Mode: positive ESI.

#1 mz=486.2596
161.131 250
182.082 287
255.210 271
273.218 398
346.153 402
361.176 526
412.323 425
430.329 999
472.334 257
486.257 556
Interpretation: Likely formula C26H35N3O6 ([M+H]+, ion C26H36N3O6+). A better scan would help confirm this. Estimated probability 0.71. It comes off at 376 s.
Annotated peaks: 182.082 C9H12NO3+; 255.210 C19H27+; 486.257 C26H36N3O6+ (precursor)

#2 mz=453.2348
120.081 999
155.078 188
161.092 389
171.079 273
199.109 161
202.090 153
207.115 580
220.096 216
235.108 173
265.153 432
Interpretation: Likely formula C21H32N4O7 ([M+H]+, ion C21H33N4O7+). Class: Polypeptides. A better scan would help confirm this. Estimated probability 0.91. It comes off at 197 s.
Annotated peaks: 120.081 C8H10N+; 161.092 C6H13N2O3+; 199.109 C9H15N2O3+; 220.096 C12H14NO3+; 235.108 C12H15N2O3+
Structure candidates for C21H32N4O7 [M+H]+, most likely first: CC(C)C(NC(=O)C(Cc1ccccc1)NC(=O)C(CO)NC(=O)C(N)C(C)O)C(=O)O (in silico), p=0.19; something else, p=0.81

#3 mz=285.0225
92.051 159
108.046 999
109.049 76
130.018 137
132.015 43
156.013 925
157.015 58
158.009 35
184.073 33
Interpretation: Likely Sulfachloropyridazine, Nc1ccc(S(=O)(=O)Nc2ccc(Cl)nn2)cc1 (C10H9ClN4O2S, [M+H]+). It comes off at 216 s.

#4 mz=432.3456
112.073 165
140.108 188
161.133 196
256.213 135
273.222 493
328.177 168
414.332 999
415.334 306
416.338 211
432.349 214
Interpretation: Ion formula probably C27H46NO3+. Some main peaks are unassigned, so the spectrum may be mixed. It comes off at 359 s.

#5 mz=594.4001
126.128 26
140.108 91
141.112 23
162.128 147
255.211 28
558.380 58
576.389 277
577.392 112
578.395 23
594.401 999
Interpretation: Likely formula C33H55NO8 ([M+H]+, ion C33H56NO8+). Class: Steroids and steroid derivatives. Estimated probability 0.89. It comes off at 278 s.
Annotated peaks: 126.128 C8H16N+; 140.108 C8H14NO+; 162.128 C11H16N+; 255.211 C19H27+; 558.380 C33H52NO6+; 576.389 C33H54NO7+; 594.401 C33H56NO8+ (precursor)

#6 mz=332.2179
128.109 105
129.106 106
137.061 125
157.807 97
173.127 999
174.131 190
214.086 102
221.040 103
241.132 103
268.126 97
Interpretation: Likely formula C15H29N3O5 ([M+H]+, ion C15H30N3O5+). A better scan would help confirm this. Estimated probability 0.92. It comes off at 207 s.
Annotated peaks: 128.109 C7H14NO+; 137.061 C8H9O2+; 173.127 C8H17N2O2+

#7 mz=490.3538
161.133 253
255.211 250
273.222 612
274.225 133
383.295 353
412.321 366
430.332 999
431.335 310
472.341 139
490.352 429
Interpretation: Ion formula probably C29H48NO5+. A better scan would help confirm this. Estimated probability 0.78. It comes off at 371 s.
Annotated peaks: 161.133 C12H17+; 255.211 C19H27+; 273.222 C19H29O+; 383.295 C26H39O2+; 412.321 C27H42NO2+; 430.332 C27H44NO3+; 472.341 C29H46NO4+; 490.352 C29H48NO5+ (precursor)

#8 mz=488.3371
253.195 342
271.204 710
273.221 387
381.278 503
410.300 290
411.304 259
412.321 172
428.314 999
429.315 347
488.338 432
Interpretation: Ion formula probably C29H46NO5+. Estimated probability 0.80. It comes off at 361 s.
Annotated peaks: 253.195 C19H25+; 271.204 C19H27O+; 273.221 C19H29O+; 381.278 C26H37O2+; 412.321 C27H42NO2+; 428.314 C27H42NO3+; 488.338 C29H46NO5+ (precursor)
Structure candidates, most likely first: CC(=O)OC1CC2C3CC=C4CC(O)CCC4(C)C3CCC2(C)C1C(C)C(=O)CCC(C)C=NO as [M+H]+, p=0.15; CC(=O)OC1CCC2(C)C(=CCC3C2CCC2(C)C3CC3OC4(CC(C)CO4)C(=O)C(C)C32)C1 as [M+NH4]+, p=0.04; something else, p=0.81

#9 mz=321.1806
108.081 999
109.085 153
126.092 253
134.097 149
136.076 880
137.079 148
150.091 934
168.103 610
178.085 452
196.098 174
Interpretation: Likely formula C17H24N2O4 ([M+H]+, ion C17H25N2O4+). Estimated probability 0.85. It comes off at 305 s.
Annotated peaks: 108.081 C7H10N+; 126.092 C7H12NO+; 134.097 C9H12N+; 136.076 C8H10NO+; 150.091 C9H12NO+; 168.103 C9H14NO2+; 178.085 C10H12NO2+; 196.098 C10H14NO3+

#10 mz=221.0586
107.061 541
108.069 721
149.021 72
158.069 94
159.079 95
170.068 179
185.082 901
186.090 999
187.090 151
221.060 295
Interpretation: Likely formula C10H9ClN4 ([M+H]+, ion C10H10ClN4+). Estimated probability 0.78. It comes off at 65 s.
Annotated peaks: 107.061 C6H7N2+; 185.082 C10H9N4+; 221.060 C10H10ClN4+ (precursor)
Structure candidates for C10H9ClN4 [M+H]+, most likely first: 4-N-(6-chloropyridazin-3-yl)benzene-1,4-diamine, Nc1ccc(Nc2ccc(Cl)nn2)cc1, p=0.22; something else, p=0.78

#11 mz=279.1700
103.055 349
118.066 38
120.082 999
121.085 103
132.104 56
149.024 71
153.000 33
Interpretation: [M+H]+ of C15H22N2O3; a weak lead is 2-[[(2S)-2-amino-3-phenylpropanoyl]amino]hexanoic acid, CCCCC(NC(=O)C(N)Cc1ccccc1)C(=O)O or something close to it. Class: Carboxylic acids and derivatives. Estimated probability 0.52. It comes off at 208 s.
Annotated peaks: 103.055 C8H7+; 120.082 C8H10N+; 132.104 C6H14NO2+; 149.024 C8H5O3+

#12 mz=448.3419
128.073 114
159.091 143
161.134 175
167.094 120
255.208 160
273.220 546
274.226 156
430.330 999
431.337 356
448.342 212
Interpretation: Ion formula probably C27H46NO4+. Class: Steroids and steroid derivatives. Estimated probability 0.80. It comes off at 314 s.
Annotated peaks: 161.134 C12H17+; 255.208 C19H27+; 273.220 C19H29O+; 430.330 C27H44NO3+; 448.342 C27H46NO4+ (precursor)

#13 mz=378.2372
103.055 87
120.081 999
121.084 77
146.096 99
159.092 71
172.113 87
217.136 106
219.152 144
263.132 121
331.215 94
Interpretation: Likely formula C20H31N3O4 ([M+H]+, ion C20H32N3O4+). Estimated probability 0.78. It comes off at 250 s.
Annotated peaks: 103.055 C8H7+; 120.081 C8H10N+; 146.096 C10H12N+; 159.092 C10H11N2+; 172.113 C12H14N+; 217.136 C13H17N2O+; 219.152 C13H19N2O+
Structure candidates for C20H31N3O4 [M+H]+, most likely first: Phe-Val-Ile, CCC(C)C(NC(=O)C(NC(=O)C(N)Cc1ccccc1)C(C)C)C(=O)O, p=0.25; Phe-Val-Leu, CC(C)CC(NC(=O)C(NC(=O)C(N)Cc1ccccc1)C(C)C)C(=O)O, p=0.08; Phe-Ile-Val, CCC(C)C(NC(=O)C(N)Cc1ccccc1)C(=O)NC(C(=O)O)C(C)C, p=0.07; something else, p=0.60

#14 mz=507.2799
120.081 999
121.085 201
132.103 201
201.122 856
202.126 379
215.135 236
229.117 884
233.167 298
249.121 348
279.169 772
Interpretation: Likely formula C25H38N4O7 ([M+H]+, ion C25H39N4O7+). A better scan would help confirm this. Estimated probability 0.89. It comes off at 267 s.
Annotated peaks: 120.081 C8H10N+; 132.103 C6H14NO2+; 201.122 C9H17N2O3+; 233.167 C14H21N2O+
Structure candidates for C25H38N4O7 [M+H]+, most likely first: CCC(C)C(NC(=O)C(Cc1ccccc1)NC(=O)C(CCC(=O)O)NC(=O)C(N)C(C)C)C(=O)O (in silico), p=0.05; CC(C)CC(NC(=O)C(Cc1ccccc1)NC(=O)C(CCC(=O)O)NC(=O)C(N)C(C)C)C(=O)O (in silico), p=0.04; CC(C)CC(NC(=O)C(NC(=O)C(N)CCC(=O)O)C(C)C)C(=O)NC(Cc1ccccc1)C(=O)O, p=0.03; something else, p=0.88

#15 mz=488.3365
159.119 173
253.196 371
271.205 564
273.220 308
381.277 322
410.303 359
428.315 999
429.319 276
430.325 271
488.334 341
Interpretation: Ion formula probably C29H46NO5+. Estimated probability 0.80. It comes off at 361 s.
Annotated peaks: 253.196 C19H25+; 271.205 C19H27O+; 273.220 C19H29O+; 381.277 C26H37O2+; 410.303 C27H40NO2+; 428.315 C27H42NO3+; 488.334 C29H46NO5+ (precursor)

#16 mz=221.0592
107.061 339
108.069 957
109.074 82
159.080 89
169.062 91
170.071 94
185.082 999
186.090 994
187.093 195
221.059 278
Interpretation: Likely formula C10H9ClN4 ([M+H]+, ion C10H10ClN4+). A better scan would help confirm this. Estimated probability 0.91. It comes off at 58 s.
Annotated peaks: 107.061 C6H7N2+; 170.071 C10H8N3+; 185.082 C10H9N4+; 221.059 C10H10ClN4+ (precursor)
Structure candidates for C10H9ClN4 [M+H]+, most likely first: 4-N-(6-chloropyridazin-3-yl)benzene-1,4-diamine, Nc1ccc(Nc2ccc(Cl)nn2)cc1, p=0.26; 4-N-(5-chloropyrimidin-2-yl)benzene-1,4-diamine, Nc1ccc(Nc2ncc(Cl)cn2)cc1, p=0.04; Nc1ccc(Nc2nccc(Cl)n2)cc1 (in silico), p=0.03; something else, p=0.67

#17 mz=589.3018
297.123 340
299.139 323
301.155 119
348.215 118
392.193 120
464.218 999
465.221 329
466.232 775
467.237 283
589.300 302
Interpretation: Ion formula probably C33H41N4O6+. Class: Tetrapyrroles and derivatives. Estimated probability 0.58. It comes off at 365 s.
Annotated peaks: 299.139 C17H19N2O3+; 301.155 C17H21N2O3+; 466.232 C26H32N3O5+; 589.300 C33H41N4O6+ (precursor)
Structure candidates for C33H40N4O6 [M+H]+, most likely first: C=CC1=C(C)C(CC2=NC(=Cc3[nH]c(CC4NC(=O)C(C)=C4CC)c(C)c3CCC(=O)O)C(CCC(=O)O)=C2C)NC1=O, p=0.39; something else, p=0.61

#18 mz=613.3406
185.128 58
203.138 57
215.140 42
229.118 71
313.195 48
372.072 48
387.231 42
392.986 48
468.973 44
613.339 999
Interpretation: The ion is C26H54NaO14+. Another ion of the same compound would help confirm this. It comes off at 245 s.

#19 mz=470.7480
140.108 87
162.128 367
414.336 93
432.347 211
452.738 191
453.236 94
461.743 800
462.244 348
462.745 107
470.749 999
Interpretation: Precursor loses H2O to 452.738. No formula scored well. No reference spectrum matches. It comes off at 278 s.

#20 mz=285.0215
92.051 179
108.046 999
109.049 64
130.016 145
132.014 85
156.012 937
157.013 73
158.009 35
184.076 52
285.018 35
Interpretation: Likely Sulfachloropyridazine, Nc1ccc(S(=O)(=O)Nc2ccc(Cl)nn2)cc1 (C10H9ClN4O2S, [M+H]+). Class: Benzene and substituted derivatives. Estimated probability 0.83. It comes off at 214 s.
Annotated peaks: 92.051 C6H6N+ (*c1ccc(N)cc1); 108.046 C6H6NO+; 130.016 C4H5ClN3+ (*Nc1ccc(Cl)nn1); 156.012 C6H6NO2S+ (*S(=O)(=O)c1ccc(N)cc1); 285.018 C10H10ClN4O2S+ (precursor)
Structure candidates for C10H9ClN4O2S [M+H]+, most likely first: Sulfachloropyridazine, Nc1ccc(S(=O)(=O)Nc2ccc(Cl)nn2)cc1, p=0.83; Sulfaclozine, Nc1ccc(S(=O)(=O)Nc2cncc(Cl)n2)cc1, p=0.06; something else, p=0.11

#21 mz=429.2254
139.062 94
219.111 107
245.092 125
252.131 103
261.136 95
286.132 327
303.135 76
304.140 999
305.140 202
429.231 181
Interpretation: Ion formula probably C21H29N6O4+. Estimated probability 0.81. It comes off at 270 s.
Annotated peaks: 139.062 C5H7N4O+; 245.092 C13H13N2O3+; 303.135 C16H19N2O4+; 304.140 C14H18N5O3+

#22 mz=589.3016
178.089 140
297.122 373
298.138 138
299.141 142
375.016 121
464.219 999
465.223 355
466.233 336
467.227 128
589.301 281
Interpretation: Ion formula probably C33H41N4O6+. Class: Tetrapyrroles and derivatives. Estimated probability 0.58. It comes off at 363 s.
Structure candidates for C33H40N4O6 [M+H]+, most likely first: C=CC1=C(C)C(CC2=NC(=Cc3[nH]c(CC4NC(=O)C(C)=C4CC)c(C)c3CCC(=O)O)C(CCC(=O)O)=C2C)NC1=O, p=0.39; something else, p=0.61

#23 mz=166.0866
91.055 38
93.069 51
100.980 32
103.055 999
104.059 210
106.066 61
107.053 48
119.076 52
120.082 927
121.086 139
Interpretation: [M+H]+ of C9H11NO2; a weak lead is Phenylalanine, NC(Cc1ccccc1)C(=O)O or something close to it. Estimated probability 0.52. It comes off at 35 s.
Annotated peaks: 93.069 C7H9+; 103.055 C8H7+; 106.066 C7H8N+; 120.082 C8H10N+
Structure candidates for C9H11NO2 [M+H]+, most likely first: Phenylalanine, NC(Cc1ccccc1)C(=O)O, p=0.35; something else, p=0.65

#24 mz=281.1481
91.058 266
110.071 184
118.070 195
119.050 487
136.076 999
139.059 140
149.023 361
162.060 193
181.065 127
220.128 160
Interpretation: Likely formula C14H20N2O4 ([M+H]+, ion C14H21N2O4+). Class: Carboxylic acids and derivatives. A better scan would help confirm this. Estimated probability 0.86. It comes off at 41 s.
Annotated peaks: 119.050 C8H7O+; 136.076 C8H10NO+; 149.023 C8H5O3+; 181.065 C13H9O+
Structure candidates for C14H20N2O4 [M+H]+, most likely first: Tyrosyl-Valine, CC(C)C(NC(=O)C(N)Cc1ccc(O)cc1)C(=O)O, p=0.28; 2-(5-aminopentanoylamino)-3-(4-hydroxyphenyl)propanoic acid, NCCCCC(=O)NC(Cc1ccc(O)cc1)C(=O)O, p=0.09; Val-Tyr, CC(C)C(N)C(=O)NC(Cc1ccc(O)cc1)C(=O)O, p=0.06; something else, p=0.57

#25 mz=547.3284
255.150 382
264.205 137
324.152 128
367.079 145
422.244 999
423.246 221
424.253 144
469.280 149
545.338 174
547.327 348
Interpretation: Likely formula C32H42N4O4 ([M+H]+, ion C32H43N4O4+). A better scan would help confirm this. Estimated probability 0.72. It comes off at 414 s.
Annotated peaks: 255.150 C16H19N2O+; 264.205 C15H26N3O+; 469.280 C26H37N4O4+; 547.327 C32H43N4O4+ (precursor)

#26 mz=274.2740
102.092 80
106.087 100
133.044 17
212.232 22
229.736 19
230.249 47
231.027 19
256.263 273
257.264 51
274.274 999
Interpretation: The ion is C16H36NO2+. Estimated probability 0.93. It comes off at 421 s.
Annotated peaks: 102.092 C5H12NO+; 106.087 C4H12NO2+; 230.249 C14H32NO+; 256.263 C16H34NO+; 274.274 C16H36NO2+ (precursor)
Structure candidates, most likely first: Palmitic acid, CCCCCCCCCCCCCCCC(=O)O as [M+NH4]+, p=0.23; Lauryldiethanolamine, CCCCCCCCCCCCN(CCO)CCO as [M+H]+, p=0.10; something else, p=0.67

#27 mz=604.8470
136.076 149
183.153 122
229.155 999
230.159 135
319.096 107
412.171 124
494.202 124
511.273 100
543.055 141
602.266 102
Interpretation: No formula scored well. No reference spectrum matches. It comes off at 261 s.

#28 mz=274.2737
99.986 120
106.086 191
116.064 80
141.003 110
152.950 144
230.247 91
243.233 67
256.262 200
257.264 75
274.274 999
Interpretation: Ion formula probably C16H36NO2+. It comes off at 419 s.

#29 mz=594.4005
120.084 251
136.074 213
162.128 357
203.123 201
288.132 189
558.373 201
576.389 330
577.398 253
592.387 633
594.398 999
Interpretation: Ion formula probably C33H56NO8+. A better scan would help confirm this. It comes off at 274 s.

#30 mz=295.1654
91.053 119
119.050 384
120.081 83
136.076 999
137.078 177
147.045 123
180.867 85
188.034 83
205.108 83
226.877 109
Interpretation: Likely formula C15H22N2O4 ([M+H]+, ion C15H23N2O4+). Class: Carboxylic acids and derivatives. Estimated probability 0.89. It comes off at 142 s.
Annotated peaks: 91.053 C7H7+; 119.050 C8H7O+; 120.081 C8H10N+; 136.076 C8H10NO+; 147.045 C9H7O2+

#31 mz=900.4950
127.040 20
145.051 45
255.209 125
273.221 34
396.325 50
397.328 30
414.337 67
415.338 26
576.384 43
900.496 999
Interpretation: Likely formula C45H73NO17 ([M+H]+, ion C45H74NO17+). Estimated probability 0.71. It comes off at 289 s.
Annotated peaks: 127.040 C6H7O3+; 145.051 C6H9O4+; 255.209 C19H27+; 273.221 C19H29O+; 396.325 C27H42NO+; 397.328 C24H45O4+; 414.337 C27H44NO2+; 576.384 C33H54NO7+; 900.496 C45H74NO17+ (precursor)
Structure candidates for C45H73NO17 [M+H]+, most likely first: CC1CC(O)C2C(C)C3C(CC4C5CC=C6CC(OC7OC(CO)C(OC8OC(CO)C(O)C(O)C8OC8OC(CO)C(O)C(O)C8O)C(O)C7O)CCC6(C)C5CCC43C)N2C1, p=0.19; CC1CCC2(NC1)OC1CC3C4CC=C5CC(OC6OC(CO)C(O)C(OC7OC(CO)C(O)C(O)C7O)C6OC6OC(C)C(O)C(O)C6(O)O)CCC5(C)C4CCC3(C)C1C2C, p=0.03; something else, p=0.78

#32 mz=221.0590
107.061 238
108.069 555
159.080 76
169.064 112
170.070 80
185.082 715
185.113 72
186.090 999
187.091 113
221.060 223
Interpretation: Likely formula C10H9ClN4 ([M+H]+, ion C10H10ClN4+). A better scan would help confirm this. Estimated probability 0.91. It comes off at 35 s.
Annotated peaks: 107.061 C6H7N2+; 170.070 C10H8N3+; 185.082 C10H9N4+; 221.060 C10H10ClN4+ (precursor)
Structure candidates for C10H9ClN4 [M+H]+, most likely first: 4-N-(6-chloropyridazin-3-yl)benzene-1,4-diamine, Nc1ccc(Nc2ccc(Cl)nn2)cc1, p=0.26; 4-N-(5-chloropyrimidin-2-yl)benzene-1,4-diamine, Nc1ccc(Nc2ncc(Cl)cn2)cc1, p=0.04; Nc1ccc(Nc2nccc(Cl)n2)cc1 (in silico), p=0.03; something else, p=0.67

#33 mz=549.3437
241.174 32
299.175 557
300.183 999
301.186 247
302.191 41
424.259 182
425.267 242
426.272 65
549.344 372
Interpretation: Likely formula C32H44N4O4 ([M+H]+, ion C32H45N4O4+). A better scan would help confirm this. Estimated probability 0.80. It comes off at 363 s.
Annotated peaks: 425.267 C27H37O4+; 549.344 C32H45N4O4+ (precursor)

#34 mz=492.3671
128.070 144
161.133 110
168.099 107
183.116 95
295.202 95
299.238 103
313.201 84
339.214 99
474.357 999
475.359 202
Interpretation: Likely formula C29H49NO5 ([M+H]+, ion C29H50NO5+). Class: Steroids and steroid derivatives. A better scan would help confirm this. Estimated probability 0.85. It comes off at 303 s.
Annotated peaks: 128.070 C6H10NO2+; 161.133 C12H17+; 183.116 C14H15+; 299.238 C21H31O+; 313.201 C17H29O5+; 339.214 C19H31O5+; 474.357 C29H48NO4+

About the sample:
Species: Homo sapiens
MS platform: maXis
Study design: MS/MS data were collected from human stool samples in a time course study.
Material: stool
Method: maXis instrument, MS/MS
Title: Human Stool Study from Human Stool
Accession: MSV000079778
